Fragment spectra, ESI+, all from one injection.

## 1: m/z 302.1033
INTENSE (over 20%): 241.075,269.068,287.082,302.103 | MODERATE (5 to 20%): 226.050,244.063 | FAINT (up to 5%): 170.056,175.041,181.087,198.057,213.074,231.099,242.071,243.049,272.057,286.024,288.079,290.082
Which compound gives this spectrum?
Composition C16H16NO5+; not identified further. A better scan would help confirm this. tR 262 s.

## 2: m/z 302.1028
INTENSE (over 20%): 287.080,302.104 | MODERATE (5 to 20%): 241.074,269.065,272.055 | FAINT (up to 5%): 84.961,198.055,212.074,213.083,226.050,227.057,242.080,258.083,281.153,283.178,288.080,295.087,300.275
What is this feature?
Composition C16H16NO5+; not identified further. A better scan would help confirm this. (p = 0.98). tR 263 s.
Peak formulas, by exact mass: 198.055 C12H8NO2+; 226.050 C13H8NO3+ (C3H8O2 lost); 272.055 C14H10NO5+ (C2H6 lost); 302.104 precursor
Structure candidates for C16H15NO5 [M+H]+, most likely first: Citrusinine I, COc1cc(O)c2c(=O)c3cccc(O)c3n(C)c2c1OC 0.13; Citpressine I, COc1cc(O)c2c(=O)c3ccc(O)c(OC)c3n(C)c2c1 0.08; 1,5-dihydroxy-2,3-dimethoxy-10-methyl-9-acridone, COc1cc2c(c(O)c1OC)c(=O)c1cccc(O)c1n2C 0.05; grandisine I, COc1cc(O)c2c(=O)c3ccc(OC)c(O)c3n(C)c2c1 0.04; something else 0.70

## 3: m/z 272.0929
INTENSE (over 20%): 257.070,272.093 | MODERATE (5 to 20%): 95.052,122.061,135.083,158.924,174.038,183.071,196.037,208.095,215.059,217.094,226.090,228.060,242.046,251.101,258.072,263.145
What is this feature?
Likely formula C15H13NO4 ([M+H]+, ion C15H14NO4+). A better scan would help confirm this. (p = 0.74). tR 263 s.
Peak formulas, by exact mass: 122.061 C7H8NO+; 242.046 C13H8NO4+ (C2H6 lost); 272.093 precursor

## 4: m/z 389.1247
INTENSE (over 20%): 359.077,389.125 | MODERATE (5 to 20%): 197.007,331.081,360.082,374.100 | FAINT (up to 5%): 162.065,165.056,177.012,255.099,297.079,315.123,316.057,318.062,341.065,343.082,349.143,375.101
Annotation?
Likely formula C20H20O8 ([M+H]+, ion C20H21O8+). (p = 0.88). tR 264 s.
Peak formulas, by exact mass: 165.056 C9H9O3+; 197.007 C8H5O6+; 315.123 C18H19O5+ (C2H2O3 lost); 331.081 C17H15O7+ (C3H6O lost); 341.065 C18H13O7+ (C2H8O lost); 343.082 C18H15O7+ (C2H6O lost); 359.077 C18H15O8+ (C2H6 lost); 389.125 precursor
Structure candidates for C20H20O8 [M+H]+, most likely first: 5-Demethylnobiletin, COc1ccc(-c2cc(=O)c3c(O)c(OC)c(OC)c(OC)c3o2)cc1OC 0.10; UNII-8YB4C23QVN, COc1ccc(-c2cc(=O)c3c(OC)c(OC)c(O)c(OC)c3o2)cc1OC 0.07; 4'-hydroxy-3',5,6,7,8-pentamethoxyflavone, COc1cc(-c2cc(=O)c3c(OC)c(OC)c(OC)c(OC)c3o2)ccc1O 0.03; something else 0.80

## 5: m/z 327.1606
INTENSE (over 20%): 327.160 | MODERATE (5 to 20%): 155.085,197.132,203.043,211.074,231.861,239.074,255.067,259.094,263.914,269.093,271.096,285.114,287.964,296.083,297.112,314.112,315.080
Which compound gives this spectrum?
Composition C20H23O4+; not identified further. A better scan would help confirm this. tR 267 s.

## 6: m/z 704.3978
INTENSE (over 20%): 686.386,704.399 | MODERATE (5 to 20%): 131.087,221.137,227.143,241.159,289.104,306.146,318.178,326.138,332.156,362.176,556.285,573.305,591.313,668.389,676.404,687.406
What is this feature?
Likely formula C34H53N7O9 ([M+H]+, ion C34H54N7O9+). A better scan would help confirm this. (p = 0.83). tR 268 s.
Peak formulas, by exact mass: 131.087 C10H11+; 227.143 C16H19O+; 241.159 C17H21O+; 318.178 C12H24N5O5+; 332.156 C12H22N5O6+; 676.404 C33H54N7O8+ (CO lost); 686.386 C34H52N7O8+ (H2O lost); 704.399 precursor

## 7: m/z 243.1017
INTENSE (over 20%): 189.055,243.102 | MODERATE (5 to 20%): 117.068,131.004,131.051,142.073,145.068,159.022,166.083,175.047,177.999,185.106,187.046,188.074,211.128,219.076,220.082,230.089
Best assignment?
Ion formula probably C15H15O3+. tR 271 s.

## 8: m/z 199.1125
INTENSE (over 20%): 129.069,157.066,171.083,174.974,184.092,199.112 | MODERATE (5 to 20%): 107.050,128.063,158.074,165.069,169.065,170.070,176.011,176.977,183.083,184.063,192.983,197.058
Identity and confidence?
Composition C14H15O+; not identified further. A better scan would help confirm this. tR 275 s.

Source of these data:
Source: Citrus sinensis
Mass spectrometer: maXis 4G
Preparation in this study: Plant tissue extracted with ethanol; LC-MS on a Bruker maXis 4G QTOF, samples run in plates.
Hlb disease rating: 1
Material: Leaf
Strain: Hamlin
Genotype: rootstock: Swingle
Project: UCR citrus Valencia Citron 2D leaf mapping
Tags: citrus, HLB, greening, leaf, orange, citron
